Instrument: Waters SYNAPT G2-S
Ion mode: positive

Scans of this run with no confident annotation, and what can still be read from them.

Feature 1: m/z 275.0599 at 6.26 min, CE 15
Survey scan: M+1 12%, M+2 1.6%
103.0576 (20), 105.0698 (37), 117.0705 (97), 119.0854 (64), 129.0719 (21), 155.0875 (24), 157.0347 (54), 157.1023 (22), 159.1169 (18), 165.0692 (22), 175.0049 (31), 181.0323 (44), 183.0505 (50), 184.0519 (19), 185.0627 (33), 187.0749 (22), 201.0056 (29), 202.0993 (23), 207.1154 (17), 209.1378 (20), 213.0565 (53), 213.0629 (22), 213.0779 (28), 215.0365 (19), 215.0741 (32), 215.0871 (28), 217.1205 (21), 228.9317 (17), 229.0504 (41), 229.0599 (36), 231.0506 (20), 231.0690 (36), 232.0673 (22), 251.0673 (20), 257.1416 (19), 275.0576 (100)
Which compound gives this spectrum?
Mass differences fit CO2 to 231.0690. Small ions: 117.0705 C9H9+, 105.0698 C8H9+.

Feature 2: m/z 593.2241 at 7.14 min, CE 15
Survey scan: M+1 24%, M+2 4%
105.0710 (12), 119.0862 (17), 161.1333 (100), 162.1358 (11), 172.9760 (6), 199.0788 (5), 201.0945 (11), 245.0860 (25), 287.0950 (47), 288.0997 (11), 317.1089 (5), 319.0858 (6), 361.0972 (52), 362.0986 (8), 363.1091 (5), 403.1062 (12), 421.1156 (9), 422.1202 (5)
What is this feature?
Small ions: 161.1333 C12H17+, 119.0862 C9H11+, 105.0710 C8H9+.

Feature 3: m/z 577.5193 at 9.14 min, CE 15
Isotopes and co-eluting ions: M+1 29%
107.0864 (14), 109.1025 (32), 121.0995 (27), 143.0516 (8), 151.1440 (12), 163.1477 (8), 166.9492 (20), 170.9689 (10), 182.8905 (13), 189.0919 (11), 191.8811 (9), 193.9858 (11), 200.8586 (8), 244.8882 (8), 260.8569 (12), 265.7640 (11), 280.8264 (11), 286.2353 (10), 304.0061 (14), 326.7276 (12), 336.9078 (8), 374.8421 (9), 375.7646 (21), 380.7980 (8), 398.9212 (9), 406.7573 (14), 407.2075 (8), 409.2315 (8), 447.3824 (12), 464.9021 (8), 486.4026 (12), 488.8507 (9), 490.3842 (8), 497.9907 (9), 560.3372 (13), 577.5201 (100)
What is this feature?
Ion formula probably C37H69O4+.

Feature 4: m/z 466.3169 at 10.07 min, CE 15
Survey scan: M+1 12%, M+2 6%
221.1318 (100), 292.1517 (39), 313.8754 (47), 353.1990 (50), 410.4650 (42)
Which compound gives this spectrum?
Ion formula probably C26H44NO6+.
Assigned peaks: 353.1990 C19H29O6+; 221.1318 C17H17+

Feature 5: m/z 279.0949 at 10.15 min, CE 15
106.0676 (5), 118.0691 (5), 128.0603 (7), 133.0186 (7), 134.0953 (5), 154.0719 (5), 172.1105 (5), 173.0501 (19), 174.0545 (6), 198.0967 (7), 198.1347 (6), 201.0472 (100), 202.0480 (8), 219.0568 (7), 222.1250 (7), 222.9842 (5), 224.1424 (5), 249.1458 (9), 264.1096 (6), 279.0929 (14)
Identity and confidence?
Tentatively Triphenylphosphine oxide, O=P(c1ccccc1)(c1ccccc1)c1ccccc1 (C18H15OP, [M+H]+). Class: Benzene and substituted derivatives. This scan alone may not settle the call. The spectrum may be mixed.
Assigned peaks: 279.0929 precursor; 201.0472 C12H10OP+ (loss of C6H6)
Possible structures for C18H15OP [M+H]+ (probability): Triphenylphosphine oxide, O=P(c1ccccc1)(c1ccccc1)c1ccccc1 (0.57); 4-diphenylphosphanylphenol, Oc1ccc(P(c2ccccc2)c2ccccc2)cc1 (0.03); 2-(2-phenylphosphanylphenyl)phenol, Oc1ccccc1-c1ccccc1Pc1ccccc1 (0.03); other (0.37)

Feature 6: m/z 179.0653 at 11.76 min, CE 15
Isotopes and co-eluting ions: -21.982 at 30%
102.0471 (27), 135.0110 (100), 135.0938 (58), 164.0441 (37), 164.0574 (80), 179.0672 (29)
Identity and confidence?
Ion formula probably C9H11N2S+. This scan alone may not settle the call. Much of the strong signal is not assigned to this ion.

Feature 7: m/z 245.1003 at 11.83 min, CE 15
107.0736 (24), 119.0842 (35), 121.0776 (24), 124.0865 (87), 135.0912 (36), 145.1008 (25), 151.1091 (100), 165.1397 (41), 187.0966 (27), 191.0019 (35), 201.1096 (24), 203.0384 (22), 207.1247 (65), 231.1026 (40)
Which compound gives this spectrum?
Not annotated. The spectrum may be mixed.

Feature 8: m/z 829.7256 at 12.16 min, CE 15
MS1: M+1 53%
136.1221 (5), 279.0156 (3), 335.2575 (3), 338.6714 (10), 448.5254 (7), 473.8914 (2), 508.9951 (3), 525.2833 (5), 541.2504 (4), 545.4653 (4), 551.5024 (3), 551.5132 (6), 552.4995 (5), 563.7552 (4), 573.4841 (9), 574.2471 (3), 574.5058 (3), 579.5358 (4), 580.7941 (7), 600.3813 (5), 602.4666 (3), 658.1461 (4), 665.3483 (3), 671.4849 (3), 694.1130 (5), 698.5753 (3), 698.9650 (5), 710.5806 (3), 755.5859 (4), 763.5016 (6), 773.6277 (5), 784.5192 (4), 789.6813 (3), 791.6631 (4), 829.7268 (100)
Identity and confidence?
Ion formula probably C53H97O6+. This ion alone may not settle the call.

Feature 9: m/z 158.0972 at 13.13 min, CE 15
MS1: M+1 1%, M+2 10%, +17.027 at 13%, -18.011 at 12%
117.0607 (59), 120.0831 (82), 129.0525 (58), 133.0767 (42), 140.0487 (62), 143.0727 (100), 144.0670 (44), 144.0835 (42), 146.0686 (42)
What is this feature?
Ion formula probably C11H12N+. This scan alone may not settle the call. Much of the strong signal is not assigned to this ion.
